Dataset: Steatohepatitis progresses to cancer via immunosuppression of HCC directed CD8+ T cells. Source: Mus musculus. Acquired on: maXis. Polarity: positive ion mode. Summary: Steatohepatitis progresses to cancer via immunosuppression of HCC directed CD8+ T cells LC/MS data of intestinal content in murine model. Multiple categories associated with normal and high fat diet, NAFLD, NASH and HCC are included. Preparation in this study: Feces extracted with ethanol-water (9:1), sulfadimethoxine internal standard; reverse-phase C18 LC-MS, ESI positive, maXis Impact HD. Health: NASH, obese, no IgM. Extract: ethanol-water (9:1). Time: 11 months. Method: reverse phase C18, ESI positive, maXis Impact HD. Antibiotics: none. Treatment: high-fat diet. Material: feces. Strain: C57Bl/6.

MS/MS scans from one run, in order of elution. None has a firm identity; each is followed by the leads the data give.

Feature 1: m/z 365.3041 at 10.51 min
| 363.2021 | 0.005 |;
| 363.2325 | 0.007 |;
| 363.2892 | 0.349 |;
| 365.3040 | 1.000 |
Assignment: Composition C21H42NaO3+; not identified further. This ion alone may not settle the call.

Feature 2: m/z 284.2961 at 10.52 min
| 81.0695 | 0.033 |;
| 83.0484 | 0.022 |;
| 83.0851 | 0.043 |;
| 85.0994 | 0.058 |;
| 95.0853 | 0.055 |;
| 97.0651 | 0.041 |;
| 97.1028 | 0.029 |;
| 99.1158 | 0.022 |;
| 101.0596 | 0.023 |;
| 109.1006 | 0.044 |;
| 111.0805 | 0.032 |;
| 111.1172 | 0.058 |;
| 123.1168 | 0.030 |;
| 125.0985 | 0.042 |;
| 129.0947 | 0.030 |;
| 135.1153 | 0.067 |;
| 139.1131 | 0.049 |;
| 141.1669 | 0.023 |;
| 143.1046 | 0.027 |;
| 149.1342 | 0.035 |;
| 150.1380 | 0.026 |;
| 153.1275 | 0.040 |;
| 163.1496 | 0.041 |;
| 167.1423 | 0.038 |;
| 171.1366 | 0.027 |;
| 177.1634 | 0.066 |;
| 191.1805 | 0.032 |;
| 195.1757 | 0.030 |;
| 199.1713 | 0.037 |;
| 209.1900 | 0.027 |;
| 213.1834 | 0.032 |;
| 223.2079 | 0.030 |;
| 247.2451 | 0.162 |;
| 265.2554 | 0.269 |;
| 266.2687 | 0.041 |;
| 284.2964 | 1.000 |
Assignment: Composition C18H38NO+; not identified further.

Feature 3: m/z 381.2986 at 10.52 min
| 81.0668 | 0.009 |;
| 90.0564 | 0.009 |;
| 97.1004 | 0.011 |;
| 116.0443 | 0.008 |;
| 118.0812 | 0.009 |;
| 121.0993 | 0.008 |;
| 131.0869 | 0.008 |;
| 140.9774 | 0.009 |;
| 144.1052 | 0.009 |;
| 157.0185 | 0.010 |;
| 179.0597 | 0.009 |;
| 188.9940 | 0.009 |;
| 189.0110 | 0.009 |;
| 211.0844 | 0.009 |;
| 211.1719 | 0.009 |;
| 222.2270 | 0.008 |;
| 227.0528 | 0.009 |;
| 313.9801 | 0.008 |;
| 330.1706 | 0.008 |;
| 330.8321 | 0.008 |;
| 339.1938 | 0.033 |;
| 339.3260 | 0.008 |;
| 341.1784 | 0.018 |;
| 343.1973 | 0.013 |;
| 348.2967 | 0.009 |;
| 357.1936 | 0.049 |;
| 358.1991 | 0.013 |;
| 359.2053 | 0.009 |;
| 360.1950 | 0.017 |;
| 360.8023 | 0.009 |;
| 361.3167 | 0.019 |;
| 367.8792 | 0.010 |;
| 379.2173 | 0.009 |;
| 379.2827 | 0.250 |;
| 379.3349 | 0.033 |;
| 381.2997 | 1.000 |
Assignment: Ion formula probably C21H42NaO4+. This scan alone may not settle the call.

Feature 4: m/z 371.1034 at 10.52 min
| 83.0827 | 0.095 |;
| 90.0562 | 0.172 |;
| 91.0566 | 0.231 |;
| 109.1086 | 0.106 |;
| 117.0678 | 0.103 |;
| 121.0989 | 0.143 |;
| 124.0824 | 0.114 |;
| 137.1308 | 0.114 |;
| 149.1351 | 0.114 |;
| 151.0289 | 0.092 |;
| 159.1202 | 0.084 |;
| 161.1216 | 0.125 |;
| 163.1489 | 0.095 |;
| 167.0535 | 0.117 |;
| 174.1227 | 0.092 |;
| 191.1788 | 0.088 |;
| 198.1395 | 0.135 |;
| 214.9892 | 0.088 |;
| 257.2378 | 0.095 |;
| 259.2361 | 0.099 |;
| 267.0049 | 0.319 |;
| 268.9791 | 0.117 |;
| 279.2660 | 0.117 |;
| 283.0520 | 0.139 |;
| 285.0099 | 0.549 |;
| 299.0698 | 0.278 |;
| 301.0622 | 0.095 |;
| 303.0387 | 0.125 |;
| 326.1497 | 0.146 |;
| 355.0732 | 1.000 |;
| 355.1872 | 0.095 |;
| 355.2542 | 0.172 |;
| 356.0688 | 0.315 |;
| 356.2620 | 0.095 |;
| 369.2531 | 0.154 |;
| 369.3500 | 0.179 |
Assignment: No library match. Formula: undetermined. Mass differences fit C5H8 to 303.0387. Fragments with one fitting formula: 163.1489 C12H19+, 90.0562 C3H8NO2+.

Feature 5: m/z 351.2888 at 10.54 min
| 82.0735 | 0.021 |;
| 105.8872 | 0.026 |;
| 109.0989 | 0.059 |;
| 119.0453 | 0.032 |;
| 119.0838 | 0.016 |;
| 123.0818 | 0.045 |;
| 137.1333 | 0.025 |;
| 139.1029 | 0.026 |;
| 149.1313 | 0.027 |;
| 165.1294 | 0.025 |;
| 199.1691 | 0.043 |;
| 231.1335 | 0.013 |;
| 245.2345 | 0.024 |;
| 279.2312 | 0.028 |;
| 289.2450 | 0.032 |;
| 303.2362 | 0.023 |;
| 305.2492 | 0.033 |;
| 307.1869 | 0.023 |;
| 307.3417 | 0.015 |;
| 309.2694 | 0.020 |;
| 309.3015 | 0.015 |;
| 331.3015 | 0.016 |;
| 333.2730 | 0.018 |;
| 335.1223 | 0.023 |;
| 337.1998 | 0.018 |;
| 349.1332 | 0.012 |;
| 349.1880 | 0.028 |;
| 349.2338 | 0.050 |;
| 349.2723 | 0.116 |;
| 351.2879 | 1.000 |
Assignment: Ion formula probably C22H39O3+. This ion alone may not settle the call.

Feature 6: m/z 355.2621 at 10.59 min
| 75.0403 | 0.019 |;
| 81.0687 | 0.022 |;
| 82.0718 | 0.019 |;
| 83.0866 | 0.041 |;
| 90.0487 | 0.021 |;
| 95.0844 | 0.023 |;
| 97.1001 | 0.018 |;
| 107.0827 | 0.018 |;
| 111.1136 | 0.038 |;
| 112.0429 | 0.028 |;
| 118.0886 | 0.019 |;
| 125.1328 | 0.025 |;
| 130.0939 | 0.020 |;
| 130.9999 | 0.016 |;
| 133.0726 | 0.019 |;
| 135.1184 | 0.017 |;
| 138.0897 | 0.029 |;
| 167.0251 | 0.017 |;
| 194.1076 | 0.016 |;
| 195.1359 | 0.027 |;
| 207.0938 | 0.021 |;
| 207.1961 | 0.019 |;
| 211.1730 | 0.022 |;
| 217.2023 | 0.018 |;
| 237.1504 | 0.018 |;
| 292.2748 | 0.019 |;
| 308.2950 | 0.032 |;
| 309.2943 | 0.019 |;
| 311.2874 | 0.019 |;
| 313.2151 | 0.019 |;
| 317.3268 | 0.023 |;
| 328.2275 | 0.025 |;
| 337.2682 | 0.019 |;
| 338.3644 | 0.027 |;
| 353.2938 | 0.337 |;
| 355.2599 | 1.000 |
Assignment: Ion formula probably C22H36NaO2+. This ion alone may not settle the call.

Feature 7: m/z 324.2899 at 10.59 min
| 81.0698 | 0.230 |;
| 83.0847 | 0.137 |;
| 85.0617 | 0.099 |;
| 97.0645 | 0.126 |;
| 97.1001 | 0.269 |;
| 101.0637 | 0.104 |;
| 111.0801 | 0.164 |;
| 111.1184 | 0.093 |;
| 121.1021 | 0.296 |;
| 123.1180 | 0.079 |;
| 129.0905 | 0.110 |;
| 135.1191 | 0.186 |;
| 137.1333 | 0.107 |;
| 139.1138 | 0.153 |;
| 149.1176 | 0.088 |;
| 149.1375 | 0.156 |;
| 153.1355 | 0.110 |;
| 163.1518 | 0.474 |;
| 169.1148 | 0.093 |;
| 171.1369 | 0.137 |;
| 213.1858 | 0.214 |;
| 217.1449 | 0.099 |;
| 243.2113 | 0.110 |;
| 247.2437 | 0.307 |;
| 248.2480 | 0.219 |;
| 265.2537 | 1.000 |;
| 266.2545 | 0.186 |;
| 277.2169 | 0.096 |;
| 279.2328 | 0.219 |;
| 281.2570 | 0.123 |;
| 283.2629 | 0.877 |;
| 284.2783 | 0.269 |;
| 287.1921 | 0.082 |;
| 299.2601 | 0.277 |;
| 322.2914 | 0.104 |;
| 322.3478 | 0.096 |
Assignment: Ion formula probably C20H38NO2+. Estimated probability 0.77.
Fragment ions: 81.0698: C6H9+ | 83.0847: C6H11+ | 97.0645: C6H9O+ | 97.1001: C7H13+ | 111.0801: C7H11O+ | 111.1184: C8H15+ | 121.1021: C9H13+ | 123.1180: C9H15+ | 129.0905: C7H13O2+ | 137.1333: C10H17+ | 139.1138: C9H15O+ | 213.1858: C13H25O2+ | 243.2113: C18H27+ | 247.2437: C18H31+ | 265.2537: C18H33O+ | 279.2328: C18H31O2+ | 283.2629: C18H35O2+

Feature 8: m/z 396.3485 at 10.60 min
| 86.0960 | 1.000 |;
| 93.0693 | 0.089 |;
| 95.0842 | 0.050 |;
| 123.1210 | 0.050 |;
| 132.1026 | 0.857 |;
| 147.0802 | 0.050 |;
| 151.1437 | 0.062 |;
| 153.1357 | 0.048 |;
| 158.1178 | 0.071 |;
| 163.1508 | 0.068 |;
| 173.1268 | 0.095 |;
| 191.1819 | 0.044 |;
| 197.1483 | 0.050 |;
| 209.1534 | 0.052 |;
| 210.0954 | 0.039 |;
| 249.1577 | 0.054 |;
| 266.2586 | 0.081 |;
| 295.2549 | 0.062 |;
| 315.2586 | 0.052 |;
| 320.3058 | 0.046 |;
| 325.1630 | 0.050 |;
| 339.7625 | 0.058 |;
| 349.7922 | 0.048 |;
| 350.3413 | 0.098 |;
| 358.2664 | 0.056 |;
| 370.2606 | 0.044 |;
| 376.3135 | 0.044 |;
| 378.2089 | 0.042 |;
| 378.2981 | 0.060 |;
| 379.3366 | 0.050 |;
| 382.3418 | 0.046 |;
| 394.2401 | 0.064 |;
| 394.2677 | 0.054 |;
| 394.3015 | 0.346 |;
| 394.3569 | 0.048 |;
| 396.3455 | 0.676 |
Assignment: Ion C24H46NO3+, likely [M+H]+ of C24H45NO3; structure open. Class: Carboxylic acids and derivatives. Estimated probability 0.85.
Fragment ions: 86.0960: C5H12N+ | 93.0693: C7H9+ | 132.1026: C6H14NO2+ | 147.0802: C10H11O+ | 158.1178: C8H16NO2+ | 191.1819: C14H23+ | 209.1534: C13H21O2+ | 350.3413: C23H44NO+ | 396.3455: precursor

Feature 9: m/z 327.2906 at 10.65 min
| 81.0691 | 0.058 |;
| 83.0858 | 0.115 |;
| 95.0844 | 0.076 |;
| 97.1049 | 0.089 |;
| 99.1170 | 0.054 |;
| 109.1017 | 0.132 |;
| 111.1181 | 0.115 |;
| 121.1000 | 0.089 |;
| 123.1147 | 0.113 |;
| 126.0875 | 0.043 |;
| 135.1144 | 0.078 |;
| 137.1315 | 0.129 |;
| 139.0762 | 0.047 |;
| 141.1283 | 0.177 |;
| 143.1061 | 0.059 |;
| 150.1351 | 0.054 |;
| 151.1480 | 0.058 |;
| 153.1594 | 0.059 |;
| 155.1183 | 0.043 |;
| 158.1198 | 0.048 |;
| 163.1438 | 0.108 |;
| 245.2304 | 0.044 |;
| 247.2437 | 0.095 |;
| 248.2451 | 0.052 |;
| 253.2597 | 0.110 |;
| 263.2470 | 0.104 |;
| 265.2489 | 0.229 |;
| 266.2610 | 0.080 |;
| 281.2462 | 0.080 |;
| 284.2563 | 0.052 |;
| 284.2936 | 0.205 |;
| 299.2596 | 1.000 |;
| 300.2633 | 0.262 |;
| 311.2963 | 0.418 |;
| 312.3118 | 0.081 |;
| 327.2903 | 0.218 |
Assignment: Ion formula probably C20H39O3+. Estimated probability 0.78.
Fragment ions: 81.0691: C6H9+ | 83.0858: C6H11+ | 99.1170: C7H15+ | 109.1017: C8H13+ | 111.1181: C8H15+ | 137.1315: C10H17+ | 139.0762: C8H11O2+ | 141.1283: C9H17O+ | 143.1061: C8H15O2+ | 151.1480: C11H19+ | 247.2437: C18H31+ | 281.2462: C18H33O2+ | 299.2596: C18H35O3+ | 327.2903: precursor

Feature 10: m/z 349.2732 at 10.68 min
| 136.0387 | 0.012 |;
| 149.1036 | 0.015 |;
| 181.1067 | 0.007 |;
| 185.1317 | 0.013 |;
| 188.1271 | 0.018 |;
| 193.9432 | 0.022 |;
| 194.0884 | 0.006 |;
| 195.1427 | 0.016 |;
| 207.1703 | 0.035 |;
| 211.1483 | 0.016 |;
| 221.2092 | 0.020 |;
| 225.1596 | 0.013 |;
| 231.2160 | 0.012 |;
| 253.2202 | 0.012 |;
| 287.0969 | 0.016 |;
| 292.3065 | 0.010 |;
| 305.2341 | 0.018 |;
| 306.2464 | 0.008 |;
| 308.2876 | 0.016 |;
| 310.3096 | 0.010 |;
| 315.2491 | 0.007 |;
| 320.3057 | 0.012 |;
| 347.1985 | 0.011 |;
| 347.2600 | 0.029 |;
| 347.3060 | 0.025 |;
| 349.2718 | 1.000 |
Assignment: Ion formula probably C22H37O3+. This scan alone may not settle the call.

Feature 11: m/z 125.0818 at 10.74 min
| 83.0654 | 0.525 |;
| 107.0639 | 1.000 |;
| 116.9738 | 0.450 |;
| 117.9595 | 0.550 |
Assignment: Ion formula probably C5H9N4+. This scan alone may not settle the call.

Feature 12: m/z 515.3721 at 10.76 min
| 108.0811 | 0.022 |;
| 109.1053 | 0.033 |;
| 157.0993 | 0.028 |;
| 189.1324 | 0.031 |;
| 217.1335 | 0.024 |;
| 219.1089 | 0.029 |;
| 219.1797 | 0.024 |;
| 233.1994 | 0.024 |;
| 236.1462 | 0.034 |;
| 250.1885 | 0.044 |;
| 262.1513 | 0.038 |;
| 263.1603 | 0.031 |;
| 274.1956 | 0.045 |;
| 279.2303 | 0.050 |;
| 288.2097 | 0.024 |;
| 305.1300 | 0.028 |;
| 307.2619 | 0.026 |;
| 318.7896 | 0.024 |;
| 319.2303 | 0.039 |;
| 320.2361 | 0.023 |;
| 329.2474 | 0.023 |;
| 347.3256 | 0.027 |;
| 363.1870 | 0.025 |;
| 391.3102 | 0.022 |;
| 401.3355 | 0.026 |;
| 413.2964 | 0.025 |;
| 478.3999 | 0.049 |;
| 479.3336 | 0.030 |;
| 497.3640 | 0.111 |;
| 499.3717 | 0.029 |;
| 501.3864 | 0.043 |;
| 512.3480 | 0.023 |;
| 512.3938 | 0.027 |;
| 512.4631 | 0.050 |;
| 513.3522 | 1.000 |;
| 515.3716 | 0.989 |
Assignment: Ion formula probably C30H52NaO5+. This scan alone may not settle the call.

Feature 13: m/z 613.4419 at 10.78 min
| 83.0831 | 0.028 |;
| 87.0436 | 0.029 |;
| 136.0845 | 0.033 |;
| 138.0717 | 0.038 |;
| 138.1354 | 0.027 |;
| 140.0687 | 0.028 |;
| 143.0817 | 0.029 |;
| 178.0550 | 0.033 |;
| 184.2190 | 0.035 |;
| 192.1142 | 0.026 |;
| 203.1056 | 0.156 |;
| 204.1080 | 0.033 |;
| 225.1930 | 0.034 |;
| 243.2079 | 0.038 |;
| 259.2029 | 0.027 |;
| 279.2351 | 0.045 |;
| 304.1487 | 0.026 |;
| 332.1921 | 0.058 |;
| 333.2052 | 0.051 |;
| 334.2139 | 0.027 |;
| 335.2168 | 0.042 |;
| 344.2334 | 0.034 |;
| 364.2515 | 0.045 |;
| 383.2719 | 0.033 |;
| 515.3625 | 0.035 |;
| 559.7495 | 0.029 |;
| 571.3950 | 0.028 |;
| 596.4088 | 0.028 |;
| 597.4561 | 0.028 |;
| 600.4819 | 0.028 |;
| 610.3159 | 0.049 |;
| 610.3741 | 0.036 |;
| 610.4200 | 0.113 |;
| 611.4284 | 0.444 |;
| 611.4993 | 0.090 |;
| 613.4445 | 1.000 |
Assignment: Ion formula probably C38H61O6+. This scan alone may not settle the call.

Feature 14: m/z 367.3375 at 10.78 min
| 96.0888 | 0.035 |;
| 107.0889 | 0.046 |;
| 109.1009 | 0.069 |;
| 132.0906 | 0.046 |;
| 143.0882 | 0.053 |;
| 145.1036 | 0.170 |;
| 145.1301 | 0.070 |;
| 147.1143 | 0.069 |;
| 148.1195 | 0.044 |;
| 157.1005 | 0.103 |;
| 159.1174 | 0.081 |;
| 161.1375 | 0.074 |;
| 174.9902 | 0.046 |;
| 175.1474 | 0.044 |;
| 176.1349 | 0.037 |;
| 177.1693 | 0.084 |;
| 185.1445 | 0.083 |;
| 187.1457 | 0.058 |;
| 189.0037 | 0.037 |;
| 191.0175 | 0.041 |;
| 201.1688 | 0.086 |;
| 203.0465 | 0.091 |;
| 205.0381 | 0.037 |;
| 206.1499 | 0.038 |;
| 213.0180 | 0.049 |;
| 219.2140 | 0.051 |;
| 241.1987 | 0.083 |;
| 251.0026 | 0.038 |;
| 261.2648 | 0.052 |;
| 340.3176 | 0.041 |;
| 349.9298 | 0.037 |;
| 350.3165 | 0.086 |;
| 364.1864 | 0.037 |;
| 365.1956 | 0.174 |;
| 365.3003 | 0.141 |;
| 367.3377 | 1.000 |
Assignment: Ion formula probably C27H43+. This scan alone may not settle the call.

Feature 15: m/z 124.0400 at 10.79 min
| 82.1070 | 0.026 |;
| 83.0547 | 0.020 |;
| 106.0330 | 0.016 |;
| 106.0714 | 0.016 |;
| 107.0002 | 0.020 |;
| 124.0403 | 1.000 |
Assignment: Ion formula probably C6H6NO2+.

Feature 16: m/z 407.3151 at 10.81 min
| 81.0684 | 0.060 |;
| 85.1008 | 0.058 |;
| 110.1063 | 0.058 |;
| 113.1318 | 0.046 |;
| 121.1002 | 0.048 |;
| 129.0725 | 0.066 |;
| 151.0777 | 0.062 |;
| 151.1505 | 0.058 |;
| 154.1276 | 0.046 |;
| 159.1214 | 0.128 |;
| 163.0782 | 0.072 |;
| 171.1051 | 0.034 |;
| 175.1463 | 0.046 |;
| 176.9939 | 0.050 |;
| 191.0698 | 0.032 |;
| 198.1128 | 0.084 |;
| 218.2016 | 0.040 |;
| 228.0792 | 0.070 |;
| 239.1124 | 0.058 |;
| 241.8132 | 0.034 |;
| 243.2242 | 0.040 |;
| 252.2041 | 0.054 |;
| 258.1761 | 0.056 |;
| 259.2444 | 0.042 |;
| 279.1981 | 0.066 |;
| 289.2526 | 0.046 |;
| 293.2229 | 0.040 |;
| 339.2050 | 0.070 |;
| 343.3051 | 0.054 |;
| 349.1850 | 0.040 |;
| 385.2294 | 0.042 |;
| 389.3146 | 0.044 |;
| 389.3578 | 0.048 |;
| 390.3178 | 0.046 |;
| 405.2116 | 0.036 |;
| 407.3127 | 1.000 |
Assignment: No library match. Formula: undetermined. Fragments with one fitting formula: 113.1318 C8H17+, 85.1008 C6H13+.
